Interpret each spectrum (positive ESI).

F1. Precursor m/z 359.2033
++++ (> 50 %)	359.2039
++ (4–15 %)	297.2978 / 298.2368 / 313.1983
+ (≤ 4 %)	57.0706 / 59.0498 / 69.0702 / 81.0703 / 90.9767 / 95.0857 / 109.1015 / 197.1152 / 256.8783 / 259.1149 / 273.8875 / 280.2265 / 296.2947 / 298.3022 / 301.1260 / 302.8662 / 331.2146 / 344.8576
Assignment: Losses from the precursor: CH2O2 to 313.1983. Fragments with one fitting formula: 109.1015 C8H13+, 95.0857 C7H11+, 81.0703 C6H9+, 69.0702 C5H9+, 59.0498 C3H7O+, 57.0706 C4H9+. No confident formula. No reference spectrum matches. Retention 51.4 min.

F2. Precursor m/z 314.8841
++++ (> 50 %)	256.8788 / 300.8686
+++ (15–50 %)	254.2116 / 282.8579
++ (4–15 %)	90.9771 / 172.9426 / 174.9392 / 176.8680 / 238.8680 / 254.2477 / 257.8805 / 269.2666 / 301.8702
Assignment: Likely inorganic or metal-containing ion. Retention 52.5 min.

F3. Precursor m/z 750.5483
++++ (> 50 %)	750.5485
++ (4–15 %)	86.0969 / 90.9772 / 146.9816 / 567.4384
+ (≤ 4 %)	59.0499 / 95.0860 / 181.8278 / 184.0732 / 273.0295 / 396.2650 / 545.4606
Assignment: Fragments with one fitting formula: 95.0860 C7H11+, 86.0969 C5H12N+. No confident formula. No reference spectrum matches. Retention 52.5 min.

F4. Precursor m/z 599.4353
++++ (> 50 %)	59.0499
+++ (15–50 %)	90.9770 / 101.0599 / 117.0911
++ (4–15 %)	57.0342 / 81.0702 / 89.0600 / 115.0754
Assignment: [M+H]+ of C30H62O11; a weak lead is CC(O)COC(C)COC(C)COC(C)COC(C)COCC(C)OCC(C)OCC(C)OCC(C)OCC(C)O or something close to it. Retention 52.6 min.
Possible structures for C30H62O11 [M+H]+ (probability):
  PPG (10), CC(O)COC(C)COC(C)COC(C)COC(C)COC(C)COC(C)COC(C)COC(C)COC(C)CO (0.30)
  CC(O)COC(C)COC(C)COC(C)COC(C)COCC(C)OCC(C)OCC(C)OCC(C)OCC(C)O (0.13)
  something else (0.57)
Peaks:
  57.0342 = C3H5O+
  59.0499 = C3H7O+
  81.0702 = C6H9+
  89.0600 = C4H9O2+
  101.0599 = C5H9O2+
  115.0754 = C6H11O2+
  117.0911 = C6H13O2+

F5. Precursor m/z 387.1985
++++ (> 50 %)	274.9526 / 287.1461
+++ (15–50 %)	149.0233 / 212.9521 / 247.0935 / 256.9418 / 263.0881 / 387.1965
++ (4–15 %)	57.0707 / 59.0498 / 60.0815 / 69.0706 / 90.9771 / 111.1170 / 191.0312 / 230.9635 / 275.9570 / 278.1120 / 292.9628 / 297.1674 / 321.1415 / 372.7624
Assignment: Fragments with one fitting formula: 149.0233 C8H5O3+, 69.0706 C5H9+, 60.0815 C3H10N+, 59.0498 C3H7O+. Possible markers: 149.0233 (phthalate). No confident formula. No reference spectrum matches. Retention 52.7 min.

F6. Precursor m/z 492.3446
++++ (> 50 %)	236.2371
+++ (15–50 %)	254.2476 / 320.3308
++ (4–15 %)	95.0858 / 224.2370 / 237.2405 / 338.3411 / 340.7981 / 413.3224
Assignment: Best ion formula, uncertain: C25H51NO6P+. Retention 52.7 min.
Peaks:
  95.0858 = C7H11+
  224.2370 = C15H30N+
  236.2371 = C16H30N+
  254.2476 = C16H32NO+

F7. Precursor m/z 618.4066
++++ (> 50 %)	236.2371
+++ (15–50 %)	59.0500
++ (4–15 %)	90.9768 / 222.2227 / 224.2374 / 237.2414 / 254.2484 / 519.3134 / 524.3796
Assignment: Tentative formulas, best first: C28H60NO13+ (58% of fragment height). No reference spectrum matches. Retention 52.8 min.

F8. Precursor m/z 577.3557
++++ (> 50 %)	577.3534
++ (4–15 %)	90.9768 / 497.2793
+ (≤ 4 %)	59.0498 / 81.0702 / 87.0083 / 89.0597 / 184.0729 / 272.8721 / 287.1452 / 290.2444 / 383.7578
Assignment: Fragments with one fitting formula: 89.0597 C4H9O2+, 87.0083 C3H3O3+, 81.0702 C6H9+, 59.0498 C3H7O+. Possible markers: 89.0597 (polyethylene glycol unit). No confident formula. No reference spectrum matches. Retention 52.9 min.

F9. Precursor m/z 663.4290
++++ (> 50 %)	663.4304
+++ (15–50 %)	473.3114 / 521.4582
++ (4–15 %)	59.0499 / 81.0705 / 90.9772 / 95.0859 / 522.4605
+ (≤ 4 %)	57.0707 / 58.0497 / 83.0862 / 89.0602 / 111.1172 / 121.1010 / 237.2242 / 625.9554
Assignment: Fragments with one fitting formula: 121.1010 C9H13+, 111.1172 C8H15+, 95.0859 C7H11+, 89.0602 C4H9O2+, 83.0862 C6H11+, 81.0705 C6H9+. Possible markers: 89.0602 (polyethylene glycol unit). Tentative formulas, best first: C34H63O12+ (59% of fragment height). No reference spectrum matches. Retention 53.0 min.

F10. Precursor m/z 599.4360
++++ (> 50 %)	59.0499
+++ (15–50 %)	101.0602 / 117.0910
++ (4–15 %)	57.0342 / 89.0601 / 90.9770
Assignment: [M+H]+ of C30H62O11; a weak lead is CC(O)COC(C)COC(C)COC(C)COC(C)COCC(C)OCC(C)OCC(C)OCC(C)OCC(C)O or something close to it. Likely class: Organooxygen compounds. Retention 53.3 min.
Possible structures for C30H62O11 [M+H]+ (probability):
  PPG (10), CC(O)COC(C)COC(C)COC(C)COC(C)COC(C)COC(C)COC(C)COC(C)COC(C)CO (0.30)
  CC(O)COC(C)COC(C)COC(C)COC(C)COCC(C)OCC(C)OCC(C)OCC(C)OCC(C)O (0.13)
  something else (0.57)
Peaks:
  57.0342 = C3H5O+
  59.0499 = C3H7O+
  89.0601 = C4H9O2+
  101.0602 = C5H9O2+
  117.0910 = C6H13O2+

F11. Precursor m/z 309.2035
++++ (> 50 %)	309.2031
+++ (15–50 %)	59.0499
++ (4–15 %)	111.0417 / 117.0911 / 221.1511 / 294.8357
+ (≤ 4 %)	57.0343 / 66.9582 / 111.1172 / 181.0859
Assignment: [M+Na]+ of C16H30O4; a weak lead is 2,2,4-Trimethyl-1,3-pentadienol diisobutyrate, CC(C)C(=O)OCC(C)(C)C(OC(=O)C(C)C)C(C)C or something close to it. Retention 53.4 min.
Possible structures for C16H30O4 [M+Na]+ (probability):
  2,2,4-Trimethyl-1,3-pentadienol diisobutyrate, CC(C)C(=O)OCC(C)(C)C(OC(=O)C(C)C)C(C)C (0.30)
  something else (0.70)
Peaks:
  57.0343 = C3H5O+
  59.0499 = C3H7O+
  111.0417 = C4H8NaO2+
  111.1172 = C8H15+
  117.0911 = C6H13O2+
  221.1511 = C12H22NaO2+ (loss of C4H8O2)
  309.2031 = C16H30NaO4+ (precursor)

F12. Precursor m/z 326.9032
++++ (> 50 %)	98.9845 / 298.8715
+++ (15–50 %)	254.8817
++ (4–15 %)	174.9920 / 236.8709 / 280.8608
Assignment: Likely inorganic or metal-containing ion. Retention 53.6 min.

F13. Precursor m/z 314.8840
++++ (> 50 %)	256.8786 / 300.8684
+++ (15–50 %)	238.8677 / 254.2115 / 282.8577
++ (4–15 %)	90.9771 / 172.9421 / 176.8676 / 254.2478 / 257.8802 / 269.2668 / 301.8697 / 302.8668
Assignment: Likely inorganic or metal-containing ion. Retention 53.6 min.

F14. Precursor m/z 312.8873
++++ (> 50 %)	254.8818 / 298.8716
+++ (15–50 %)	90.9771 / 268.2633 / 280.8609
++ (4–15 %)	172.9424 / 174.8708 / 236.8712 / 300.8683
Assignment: Likely inorganic or metal-containing ion. Retention 53.6 min.

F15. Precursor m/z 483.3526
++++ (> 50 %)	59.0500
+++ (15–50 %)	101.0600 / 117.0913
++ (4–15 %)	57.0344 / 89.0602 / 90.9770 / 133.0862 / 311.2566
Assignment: Likely PPG (8), CC(O)COC(C)COC(C)COC(C)COC(C)COC(C)COC(C)COC(C)CO or a close isomer (C24H50O9, [M+H]+). Retention 53.7 min.
Possible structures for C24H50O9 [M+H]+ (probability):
  PPG (8), CC(O)COC(C)COC(C)COC(C)COC(C)COC(C)COC(C)COC(C)CO (0.21)
  CC(O)COC(C)COC(C)COC(C)COCC(C)OCC(C)OCC(C)OCC(C)O (0.13)
  something else (0.66)
Peaks:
  57.0344 = C3H5O+
  59.0500 = C3H7O+
  89.0602 = C4H9O2+
  101.0600 = C5H9O2+
  117.0913 = C6H13O2+
  133.0862 = C6H13O3+

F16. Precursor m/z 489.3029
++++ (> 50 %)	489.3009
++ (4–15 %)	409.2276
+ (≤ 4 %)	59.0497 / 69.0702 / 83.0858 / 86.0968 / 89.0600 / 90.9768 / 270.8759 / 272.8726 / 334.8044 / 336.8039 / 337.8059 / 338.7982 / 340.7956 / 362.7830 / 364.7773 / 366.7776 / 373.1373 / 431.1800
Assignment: Fragments with one fitting formula: 89.0600 C4H9O2+, 86.0968 C5H12N+, 83.0858 C6H11+, 69.0702 C5H9+, 59.0497 C3H7O+. Possible markers: 86.0968 (leucine or isoleucine immonium). No confident formula. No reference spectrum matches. Retention 53.7 min.

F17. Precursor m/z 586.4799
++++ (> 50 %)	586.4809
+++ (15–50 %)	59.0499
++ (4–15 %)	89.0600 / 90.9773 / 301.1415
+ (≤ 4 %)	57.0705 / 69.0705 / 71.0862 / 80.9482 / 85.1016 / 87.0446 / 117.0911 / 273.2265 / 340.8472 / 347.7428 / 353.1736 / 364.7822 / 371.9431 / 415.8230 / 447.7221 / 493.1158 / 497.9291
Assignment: Fragments with one fitting formula: 117.0911 C6H13O2+, 89.0600 C4H9O2+, 87.0446 C4H7O2+, 85.1016 C6H13+, 71.0862 C5H11+, 69.0705 C5H9+, 59.0499 C3H7O+, 57.0705 C4H9+. Possible markers: 89.0600 (polyethylene glycol unit). No confident formula. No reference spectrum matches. Retention 54.0 min.

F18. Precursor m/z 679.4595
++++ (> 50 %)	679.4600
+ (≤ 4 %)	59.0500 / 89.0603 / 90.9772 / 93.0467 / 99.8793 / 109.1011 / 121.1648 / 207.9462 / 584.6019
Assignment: Best ion formula, uncertain: C33H68NaO12+. Another ion of the same compound would help confirm this. Retention 54.1 min.

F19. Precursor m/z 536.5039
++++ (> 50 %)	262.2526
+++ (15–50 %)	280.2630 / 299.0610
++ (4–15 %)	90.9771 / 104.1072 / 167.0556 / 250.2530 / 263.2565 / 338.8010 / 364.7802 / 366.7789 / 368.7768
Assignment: Ion formula C34H66NO3+; adduct and structure open. Retention 54.4 min.

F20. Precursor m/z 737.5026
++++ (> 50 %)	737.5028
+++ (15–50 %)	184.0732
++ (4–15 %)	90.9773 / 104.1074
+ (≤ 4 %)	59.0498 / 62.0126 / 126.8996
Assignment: Fragments with one fitting formula: 104.1074 C5H14NO+, 59.0498 C3H7O+. Possible markers: 104.1074 (choline). No confident formula. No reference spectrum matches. Retention 54.4 min.

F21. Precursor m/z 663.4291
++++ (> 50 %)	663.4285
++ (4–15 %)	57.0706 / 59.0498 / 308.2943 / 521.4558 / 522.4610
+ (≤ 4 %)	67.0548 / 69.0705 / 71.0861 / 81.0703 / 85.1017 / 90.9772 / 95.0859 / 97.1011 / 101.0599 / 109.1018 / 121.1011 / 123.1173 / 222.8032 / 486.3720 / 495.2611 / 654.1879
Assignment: Fragments with one fitting formula: 123.1173 C9H15+, 121.1011 C9H13+, 109.1018 C8H13+, 101.0599 C5H9O2+, 97.1011 C7H13+, 95.0859 C7H11+, 85.1017 C6H13+, 81.0703 C6H9+, 71.0861 C5H11+, 69.0705 C5H9+, 67.0548 C5H7+, 59.0498 C3H7O+, 57.0706 C4H9+. No confident formula. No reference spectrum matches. Retention 54.5 min.

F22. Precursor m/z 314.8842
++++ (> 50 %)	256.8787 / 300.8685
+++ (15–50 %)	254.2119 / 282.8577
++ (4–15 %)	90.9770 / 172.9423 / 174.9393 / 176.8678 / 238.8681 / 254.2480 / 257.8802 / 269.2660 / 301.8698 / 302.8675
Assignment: Likely inorganic or metal-containing ion. Retention 54.6 min.

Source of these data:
Sample origin: Bathymodiolus puteoserpentis
Instrument: Q Exactive
Preparation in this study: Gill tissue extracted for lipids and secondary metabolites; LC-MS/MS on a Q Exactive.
Material: gill tissue
Data set: Bathymodiolus comp
Keywords: metabolomics
